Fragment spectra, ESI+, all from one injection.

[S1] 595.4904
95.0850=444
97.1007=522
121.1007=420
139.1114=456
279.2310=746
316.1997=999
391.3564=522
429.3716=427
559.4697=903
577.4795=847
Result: Ion formula probably C36H67O6+. This ion alone may not settle the call. Retention 504 s.
Assigned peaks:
- 95.0850 C7H11+
- 97.1007 C7H13+
- 121.1007 C9H13+
- 139.1114 C9H15O+
- 279.2310 C18H31O2+
- 391.3564 C26H47O2+
- 559.4697 C36H63O4+
- 577.4795 C36H65O5+

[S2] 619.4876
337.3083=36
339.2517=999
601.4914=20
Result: Ion formula probably C36H68NaO6+. A better scan would help confirm this. Retention 548 s.
Assigned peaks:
- 339.2517 C20H35O4+

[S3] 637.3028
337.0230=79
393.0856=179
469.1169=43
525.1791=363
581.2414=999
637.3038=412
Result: Tentatively CC(C)(C)c1ccc(OP2(=O)OCC3(CO2)COP(=O)(Oc2ccc(C(C)(C)C)cc2C(C)(C)C)OC3)c(C(C)(C)C)c1 (C33H50O8P2, [M+H]+). A better scan would help confirm this. Retention 502 s.
Assigned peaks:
- 337.0230 C11H15O8P2+
- 393.0856 C15H23O8P2+
- 469.1169 C21H27O8P2+
- 525.1791 C25H35O8P2+
- 581.2414 C29H43O8P2+
- 637.3038 C33H51O8P2+ precursor
Candidates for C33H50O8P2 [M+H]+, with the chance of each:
- CC(C)(C)c1ccc(OP2(=O)OCC3(CO2)COP(=O)(Oc2ccc(C(C)(C)C)cc2C(C)(C)C)OC3)c(C(C)(C)C)c1 0.53
- something else 0.47

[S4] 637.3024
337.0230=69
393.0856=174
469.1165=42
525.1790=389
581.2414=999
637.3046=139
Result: Ion formula probably C33H51O8P2+. This ion alone may not settle the call. Retention 483 s.
Assigned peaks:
- 337.0230 C11H15O8P2+
- 393.0856 C15H23O8P2+
- 469.1165 C21H27O8P2+
- 525.1790 C25H35O8P2+
- 581.2414 C29H43O8P2+
- 637.3046 C33H51O8P2+ precursor

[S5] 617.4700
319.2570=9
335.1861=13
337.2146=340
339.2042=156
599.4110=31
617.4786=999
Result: Tentative formulas, best first: C33H65N2O8+ (80% of fragment height). Retention 567 s.

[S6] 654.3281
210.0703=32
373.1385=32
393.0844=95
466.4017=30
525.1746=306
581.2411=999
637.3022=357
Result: Ion formula probably C33H54NO8P2+. Retention 472 s.
Assigned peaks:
- 393.0844 C15H23O8P2+
- 581.2411 C29H43O8P2+
- 637.3022 C33H51O8P2+
Candidates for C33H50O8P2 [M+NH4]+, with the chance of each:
- CC(C)(C)c1ccc(OP2(=O)OCC3(CO2)COP(=O)(Oc2ccc(C(C)(C)C)cc2C(C)(C)C)OC3)c(C(C)(C)C)c1 0.33
- something else 0.67

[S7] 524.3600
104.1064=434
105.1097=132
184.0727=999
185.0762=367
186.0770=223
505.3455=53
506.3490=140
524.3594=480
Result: Ion formula probably C26H53NO7P+. Class: Glycerophospholipids. What was isolated is the M+2 isotope of that ion. Retention 458 s.

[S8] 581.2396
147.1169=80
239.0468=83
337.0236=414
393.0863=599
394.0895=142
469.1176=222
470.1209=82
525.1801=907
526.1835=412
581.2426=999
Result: Losses from the precursor: C4H8 to 525.1801. Fragments with one fitting formula: 147.1169 C11H15+. Retention 466 s.

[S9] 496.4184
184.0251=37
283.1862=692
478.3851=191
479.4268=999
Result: The ion is C26H58NO7+. A better scan would help confirm this. Some main peaks are unassigned, so the spectrum may be mixed. Retention 507 s.

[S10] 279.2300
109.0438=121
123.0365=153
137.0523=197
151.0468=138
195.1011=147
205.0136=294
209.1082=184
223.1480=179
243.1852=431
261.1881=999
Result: The ion is C18H31O2+. A better scan would help confirm this. Some main peaks are unassigned, so the spectrum may be mixed. Retention 518 s.

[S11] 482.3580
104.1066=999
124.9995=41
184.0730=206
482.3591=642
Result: Probably LPC O-16:0, C24H52NO6P, as [M+H]+. Retention 490 s.
Assigned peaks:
- 104.1066 C5H14NO+
- 124.9995 C2H6O4P+
- 184.0730 C5H15NO4P+
- 482.3591 C24H53NO6P+ precursor

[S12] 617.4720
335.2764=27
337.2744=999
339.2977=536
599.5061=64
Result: Ion formula probably C36H66NaO6+. A better scan would help confirm this. Retention 524 s.

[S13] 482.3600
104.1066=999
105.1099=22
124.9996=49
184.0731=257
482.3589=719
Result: Probably LPC O-16:0, C24H52NO6P, as [M+H]+. Retention 483 s.
Assigned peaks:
- 104.1066 C5H14NO+
- 124.9996 C2H6O4P+
- 184.0731 C5H15NO4P+
- 482.3589 C24H53NO6P+ precursor

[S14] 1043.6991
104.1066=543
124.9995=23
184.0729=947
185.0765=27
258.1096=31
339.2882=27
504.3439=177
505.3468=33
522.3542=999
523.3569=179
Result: The ion is C52H105N2O14P2+. Class: Glycerophospholipids. Retention 460 s.
Assigned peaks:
- 104.1066 C5H14NO+
- 184.0729 C5H15NO4P+

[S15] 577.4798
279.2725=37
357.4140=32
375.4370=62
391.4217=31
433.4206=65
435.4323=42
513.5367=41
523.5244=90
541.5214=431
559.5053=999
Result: The ion is C36H65O5+. A better scan would help confirm this. Some main peaks are unassigned, so the spectrum may be mixed. Retention 501 s.

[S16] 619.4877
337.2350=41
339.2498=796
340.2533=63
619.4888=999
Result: Ion formula probably C36H68NaO6+. Retention 557 s.
Assigned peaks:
- 337.2350 C18H34NaO4+
- 339.2498 C18H36NaO4+
- 619.4888 C36H68NaO6+ precursor

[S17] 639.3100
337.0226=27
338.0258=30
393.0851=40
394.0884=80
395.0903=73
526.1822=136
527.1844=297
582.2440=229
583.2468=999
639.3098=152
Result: Unknown. Retention 474 s.

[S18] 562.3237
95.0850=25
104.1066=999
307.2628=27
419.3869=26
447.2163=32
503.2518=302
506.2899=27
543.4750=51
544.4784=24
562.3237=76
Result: A weak lead: LPC 18:0, C26H54NO7P, [M+K]+. Retention 541 s.
Assigned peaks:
- 104.1066 C5H14NO+
- 503.2518 C23H45KO7P+
- 562.3237 C26H54KNO7P+ precursor

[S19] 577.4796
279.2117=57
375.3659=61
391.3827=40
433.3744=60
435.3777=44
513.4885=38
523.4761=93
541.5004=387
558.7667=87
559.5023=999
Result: The ion is C36H65O5+. A better scan would help confirm this. Some main peaks are unassigned, so the spectrum may be mixed. Retention 493 s.

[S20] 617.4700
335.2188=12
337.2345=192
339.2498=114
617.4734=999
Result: Ion formula probably C36H66NaO6+. Retention 555 s.
Assigned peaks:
- 335.2188 C18H32NaO4+
- 337.2345 C18H34NaO4+
- 339.2498 C18H36NaO4+
- 617.4734 C36H66NaO6+ precursor

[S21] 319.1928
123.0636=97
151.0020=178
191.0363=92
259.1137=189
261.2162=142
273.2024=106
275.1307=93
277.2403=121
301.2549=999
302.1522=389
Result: Ion formula probably C15H28NO6+. What was isolated is the M+1 isotope of that ion. Retention 499 s.

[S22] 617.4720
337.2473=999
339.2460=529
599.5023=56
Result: Ion formula probably C36H66NaO6+. A better scan would help confirm this. Retention 514 s.

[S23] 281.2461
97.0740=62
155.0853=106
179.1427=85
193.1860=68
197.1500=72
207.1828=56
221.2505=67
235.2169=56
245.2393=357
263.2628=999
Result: Ion formula probably C18H33O2+. Some main peaks are unassigned, so the spectrum may be mixed. Retention 560 s.

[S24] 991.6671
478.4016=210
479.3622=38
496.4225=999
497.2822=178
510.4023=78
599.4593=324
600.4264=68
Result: The ion is C48H101N2O14P2+. A better scan would help confirm this. Retention 443 s.
Assigned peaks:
- 599.4593 C33H63N2O7+

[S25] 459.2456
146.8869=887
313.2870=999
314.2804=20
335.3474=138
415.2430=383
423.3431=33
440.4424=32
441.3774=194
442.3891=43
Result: Ion formula probably C21H41NaO7P+. A better scan would help confirm this. Retention 446 s.

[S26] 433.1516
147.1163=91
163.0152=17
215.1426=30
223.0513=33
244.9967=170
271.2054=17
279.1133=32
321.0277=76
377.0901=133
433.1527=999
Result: Tentative formulas, best first: C19H31O7P2+ (92% of fragment height); C24H27NaO4P+ (97% of fragment height). Losses from the precursor: C4H8 to 377.0901. Fragments with one fitting formula: 147.1163 C11H15+. Retention 455 s.

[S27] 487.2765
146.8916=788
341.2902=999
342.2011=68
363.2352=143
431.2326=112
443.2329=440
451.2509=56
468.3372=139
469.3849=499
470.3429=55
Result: Ion formula probably C23H45NaO7P+. A better scan would help confirm this. Retention 543 s.

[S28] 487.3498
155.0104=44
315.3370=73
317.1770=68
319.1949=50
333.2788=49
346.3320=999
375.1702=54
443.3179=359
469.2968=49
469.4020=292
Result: Ion formula probably C29H47N2O4+. A better scan would help confirm this. Retention 480 s.
Assigned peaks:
- 333.2788 C22H37O2+
- 346.3320 C23H42N2+•

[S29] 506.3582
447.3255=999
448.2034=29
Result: Ion formula probably C26H53NO6P+. This ion alone may not settle the call. Retention 538 s.

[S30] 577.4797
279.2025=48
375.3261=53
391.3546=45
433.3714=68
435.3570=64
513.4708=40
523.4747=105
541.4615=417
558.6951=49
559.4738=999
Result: The ion is C36H65O5+. A better scan would help confirm this. Retention 513 s.

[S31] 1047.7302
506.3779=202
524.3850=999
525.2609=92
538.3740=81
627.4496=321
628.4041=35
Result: The ion is C52H109N2O14P2+. This ion alone may not settle the call. Some main peaks are unassigned, so the spectrum may be mixed. Retention 536 s.

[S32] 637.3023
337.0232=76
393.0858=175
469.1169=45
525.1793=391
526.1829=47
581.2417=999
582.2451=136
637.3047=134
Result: Ion formula probably C33H51O8P2+. Retention 463 s.
Assigned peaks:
- 337.0232 C11H15O8P2+
- 393.0858 C15H23O8P2+
- 469.1169 C21H27O8P2+
- 525.1793 C25H35O8P2+
- 581.2417 C29H43O8P2+
- 637.3047 C33H51O8P2+ precursor
Candidates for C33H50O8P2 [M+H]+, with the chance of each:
- CC(C)(C)c1ccc(OP2(=O)OCC3(CO2)COP(=O)(Oc2ccc(C(C)(C)C)cc2C(C)(C)C)OC3)c(C(C)(C)C)c1 0.47
- something else 0.53

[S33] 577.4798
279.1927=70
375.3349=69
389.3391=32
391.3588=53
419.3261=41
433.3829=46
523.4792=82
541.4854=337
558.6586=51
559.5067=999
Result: The ion is C36H65O5+. A better scan would help confirm this. Some main peaks are unassigned, so the spectrum may be mixed. Retention 535 s.

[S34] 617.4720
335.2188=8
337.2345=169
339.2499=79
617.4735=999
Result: Ion formula probably C36H66NaO6+. Retention 523 s.
Assigned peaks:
- 335.2188 C18H32NaO4+
- 337.2345 C18H34NaO4+
- 339.2499 C18H36NaO4+
- 617.4735 C36H66NaO6+ precursor

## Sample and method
Sample origin: Homo sapiens
Acquired on: LTQ Velos ETD
This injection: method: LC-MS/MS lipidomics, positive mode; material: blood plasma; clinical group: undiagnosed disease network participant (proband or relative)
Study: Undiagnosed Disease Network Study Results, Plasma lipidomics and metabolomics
